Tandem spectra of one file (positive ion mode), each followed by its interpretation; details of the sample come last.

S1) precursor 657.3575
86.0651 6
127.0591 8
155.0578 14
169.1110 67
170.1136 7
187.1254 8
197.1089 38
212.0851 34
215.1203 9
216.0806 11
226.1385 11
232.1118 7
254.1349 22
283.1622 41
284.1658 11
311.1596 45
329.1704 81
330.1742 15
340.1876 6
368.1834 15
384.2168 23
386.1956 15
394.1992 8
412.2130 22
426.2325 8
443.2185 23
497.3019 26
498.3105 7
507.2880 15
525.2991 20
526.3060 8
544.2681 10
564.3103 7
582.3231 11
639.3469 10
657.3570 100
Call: Mass differences fit H2O to 639.3469, C2H5NO2 to 582.3231. No confident formula. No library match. RT = 2.4 min

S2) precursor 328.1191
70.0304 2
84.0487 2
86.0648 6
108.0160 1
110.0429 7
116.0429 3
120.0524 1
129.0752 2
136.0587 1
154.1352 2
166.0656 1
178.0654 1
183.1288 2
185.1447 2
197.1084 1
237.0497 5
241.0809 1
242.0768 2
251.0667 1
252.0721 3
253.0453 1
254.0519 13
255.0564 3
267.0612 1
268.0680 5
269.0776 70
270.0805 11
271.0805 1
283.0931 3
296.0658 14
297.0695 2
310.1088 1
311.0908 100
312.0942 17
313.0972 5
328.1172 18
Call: Tentative composition C18H18NO5+. RT = 2.4 min

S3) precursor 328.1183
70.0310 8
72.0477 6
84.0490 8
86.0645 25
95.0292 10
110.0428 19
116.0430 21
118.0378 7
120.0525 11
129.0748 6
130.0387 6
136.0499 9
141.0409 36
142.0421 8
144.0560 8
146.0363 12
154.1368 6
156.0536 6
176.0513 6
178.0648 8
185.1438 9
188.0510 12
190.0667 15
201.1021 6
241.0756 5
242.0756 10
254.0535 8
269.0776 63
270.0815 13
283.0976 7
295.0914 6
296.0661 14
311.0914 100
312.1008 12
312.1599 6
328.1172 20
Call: Tentative composition C18H18NO5+. RT = 2.4 min

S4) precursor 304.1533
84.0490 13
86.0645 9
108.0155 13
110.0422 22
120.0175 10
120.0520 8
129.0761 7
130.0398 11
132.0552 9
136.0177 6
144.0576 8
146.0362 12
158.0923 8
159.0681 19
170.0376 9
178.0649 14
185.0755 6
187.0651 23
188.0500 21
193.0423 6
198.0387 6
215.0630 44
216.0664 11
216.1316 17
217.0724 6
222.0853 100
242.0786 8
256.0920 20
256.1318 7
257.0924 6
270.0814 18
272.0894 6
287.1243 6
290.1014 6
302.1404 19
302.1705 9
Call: Small ions: 158.0923 C6H12N3O2+, 132.0552 C7H6N3+, 130.0398 C7H4N3+. No confident formula. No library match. RT = 2.5 min

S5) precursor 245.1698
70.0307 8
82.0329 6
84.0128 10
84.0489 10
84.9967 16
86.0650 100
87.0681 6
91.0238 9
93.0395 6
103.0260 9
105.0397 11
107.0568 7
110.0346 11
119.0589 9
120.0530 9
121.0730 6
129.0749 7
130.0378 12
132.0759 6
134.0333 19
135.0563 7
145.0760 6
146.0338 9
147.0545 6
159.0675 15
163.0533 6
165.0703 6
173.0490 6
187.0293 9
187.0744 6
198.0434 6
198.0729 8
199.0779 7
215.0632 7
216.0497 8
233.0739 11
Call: No confident formula. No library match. RT = 2.5 min

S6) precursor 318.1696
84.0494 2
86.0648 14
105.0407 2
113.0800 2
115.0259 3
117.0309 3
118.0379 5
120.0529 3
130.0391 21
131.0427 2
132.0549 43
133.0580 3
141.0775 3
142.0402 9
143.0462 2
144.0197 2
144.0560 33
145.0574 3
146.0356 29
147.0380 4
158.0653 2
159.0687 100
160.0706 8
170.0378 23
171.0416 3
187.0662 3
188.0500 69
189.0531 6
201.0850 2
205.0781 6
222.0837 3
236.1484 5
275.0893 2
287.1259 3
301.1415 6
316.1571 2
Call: Tentative composition C18H24NO4+. A better scan would help confirm this. RT = 2.8 min

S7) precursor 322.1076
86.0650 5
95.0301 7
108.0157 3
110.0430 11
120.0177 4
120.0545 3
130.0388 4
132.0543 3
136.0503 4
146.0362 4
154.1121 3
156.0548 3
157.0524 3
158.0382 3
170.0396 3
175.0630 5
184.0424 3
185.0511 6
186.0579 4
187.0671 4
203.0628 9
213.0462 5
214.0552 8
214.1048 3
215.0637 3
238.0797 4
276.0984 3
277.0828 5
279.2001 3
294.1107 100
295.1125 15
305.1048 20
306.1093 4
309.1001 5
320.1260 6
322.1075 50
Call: Tentative composition C19H16NO4+. RT = 2.9 min

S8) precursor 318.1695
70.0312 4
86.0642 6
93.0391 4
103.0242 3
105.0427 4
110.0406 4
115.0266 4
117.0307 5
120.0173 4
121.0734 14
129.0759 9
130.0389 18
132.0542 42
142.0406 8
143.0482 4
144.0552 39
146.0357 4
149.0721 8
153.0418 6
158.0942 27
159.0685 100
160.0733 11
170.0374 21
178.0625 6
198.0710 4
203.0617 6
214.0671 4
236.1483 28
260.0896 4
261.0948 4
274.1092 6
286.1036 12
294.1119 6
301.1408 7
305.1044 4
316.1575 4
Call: Tentative composition C18H24NO4+. A better scan would help confirm this. RT = 3.0 min

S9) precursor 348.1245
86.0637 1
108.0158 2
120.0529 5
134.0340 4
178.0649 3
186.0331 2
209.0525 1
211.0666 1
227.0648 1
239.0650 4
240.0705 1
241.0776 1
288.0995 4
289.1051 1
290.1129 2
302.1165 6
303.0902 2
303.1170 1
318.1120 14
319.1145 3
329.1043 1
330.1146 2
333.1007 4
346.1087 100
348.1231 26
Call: Tentative composition C21H18NO4+. RT = 3.0 min

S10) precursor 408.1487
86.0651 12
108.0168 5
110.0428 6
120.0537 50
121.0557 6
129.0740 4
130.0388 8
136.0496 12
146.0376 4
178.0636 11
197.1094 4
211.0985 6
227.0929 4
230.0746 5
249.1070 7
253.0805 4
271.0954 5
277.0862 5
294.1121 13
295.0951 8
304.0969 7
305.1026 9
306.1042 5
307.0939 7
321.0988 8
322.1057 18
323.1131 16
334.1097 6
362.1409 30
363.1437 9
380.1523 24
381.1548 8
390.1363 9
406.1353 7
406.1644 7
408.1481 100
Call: Mass differences fit H2O to 390.1363, CO to 380.1523, CH2O2 to 362.1409. No confident formula. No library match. RT = 3.0 min

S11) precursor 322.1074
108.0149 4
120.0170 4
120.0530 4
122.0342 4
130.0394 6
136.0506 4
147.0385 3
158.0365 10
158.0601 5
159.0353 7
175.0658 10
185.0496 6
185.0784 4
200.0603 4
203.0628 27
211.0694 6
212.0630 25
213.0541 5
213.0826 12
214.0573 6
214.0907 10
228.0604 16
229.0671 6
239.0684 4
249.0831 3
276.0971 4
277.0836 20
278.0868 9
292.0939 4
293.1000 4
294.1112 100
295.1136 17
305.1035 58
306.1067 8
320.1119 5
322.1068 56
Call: Tentative composition C19H16NO4+. RT = 3.1 min.
Peak formulas, by exact mass: m/z 158.0365 C10H6O2+• | m/z 158.0601 C10H8NO+ | m/z 213.0541 C13H9O3+ | m/z 294.1112 C18H16NO3+ loss of CO | m/z 305.1035 C19H15NO3+• | m/z 322.1068 C19H16NO4+ precursor

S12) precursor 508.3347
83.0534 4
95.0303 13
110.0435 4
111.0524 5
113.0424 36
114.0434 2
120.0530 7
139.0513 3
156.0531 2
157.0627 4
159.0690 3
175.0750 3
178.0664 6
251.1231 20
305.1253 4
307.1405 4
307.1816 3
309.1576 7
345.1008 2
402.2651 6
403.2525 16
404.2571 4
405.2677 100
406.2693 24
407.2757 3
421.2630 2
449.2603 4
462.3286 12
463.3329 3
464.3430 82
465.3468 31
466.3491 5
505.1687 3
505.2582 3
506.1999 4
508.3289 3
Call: Mass differences fit CO2 to 464.3430, CH2O2 to 462.3286. No confident formula. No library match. RT = 3.3 min

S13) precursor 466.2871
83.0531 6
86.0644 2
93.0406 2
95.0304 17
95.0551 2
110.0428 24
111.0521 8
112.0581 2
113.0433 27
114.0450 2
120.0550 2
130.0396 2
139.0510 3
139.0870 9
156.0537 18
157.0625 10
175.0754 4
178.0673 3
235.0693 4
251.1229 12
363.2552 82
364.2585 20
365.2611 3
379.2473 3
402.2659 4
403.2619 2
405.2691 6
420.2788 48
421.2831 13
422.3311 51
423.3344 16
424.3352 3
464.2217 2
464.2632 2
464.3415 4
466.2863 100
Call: Mass differences fit CH2O2 to 420.2788. Small ions: 139.0870 C7H11N2O+. No confident formula. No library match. RT = 3.3 min

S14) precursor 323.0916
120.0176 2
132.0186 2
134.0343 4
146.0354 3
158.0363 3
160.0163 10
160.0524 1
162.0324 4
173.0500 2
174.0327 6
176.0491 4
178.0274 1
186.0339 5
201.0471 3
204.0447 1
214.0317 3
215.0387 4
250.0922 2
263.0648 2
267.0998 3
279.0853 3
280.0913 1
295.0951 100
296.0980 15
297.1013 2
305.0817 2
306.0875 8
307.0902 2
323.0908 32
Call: Tentative composition C19H15O5+. RT = 3.5 min.
Peak formulas, by exact mass: m/z 295.0951 C18H15O4+ loss of CO | m/z 323.0908 C19H15O5+ precursor

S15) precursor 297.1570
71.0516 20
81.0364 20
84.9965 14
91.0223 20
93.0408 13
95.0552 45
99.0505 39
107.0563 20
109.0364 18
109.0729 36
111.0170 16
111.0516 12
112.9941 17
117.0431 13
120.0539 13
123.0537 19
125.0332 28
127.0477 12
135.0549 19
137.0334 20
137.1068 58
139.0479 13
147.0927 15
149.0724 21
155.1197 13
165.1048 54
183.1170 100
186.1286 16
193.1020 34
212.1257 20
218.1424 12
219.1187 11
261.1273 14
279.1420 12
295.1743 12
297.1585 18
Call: Small ions: 137.1068 C8H13N2+. No confident formula. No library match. RT = 3.5 min

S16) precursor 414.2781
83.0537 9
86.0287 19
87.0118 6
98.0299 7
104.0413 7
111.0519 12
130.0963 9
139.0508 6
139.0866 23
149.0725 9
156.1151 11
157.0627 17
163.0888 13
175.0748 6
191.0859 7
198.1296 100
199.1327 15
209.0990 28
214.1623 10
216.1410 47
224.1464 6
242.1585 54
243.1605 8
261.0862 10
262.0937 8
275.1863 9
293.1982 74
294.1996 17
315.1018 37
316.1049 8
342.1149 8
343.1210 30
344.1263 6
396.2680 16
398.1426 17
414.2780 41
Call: Mass differences fit H2O to 396.2680. Small ions: 139.0866 C7H11N2O+. No confident formula. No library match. RT = 3.6 min

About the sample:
Organism: Chlorophyllum olivieri
Acquired on: impact HD
Sample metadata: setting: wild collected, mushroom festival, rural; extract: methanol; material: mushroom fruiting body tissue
Project: Mount Pisgah Mushrooms 2019 Samples
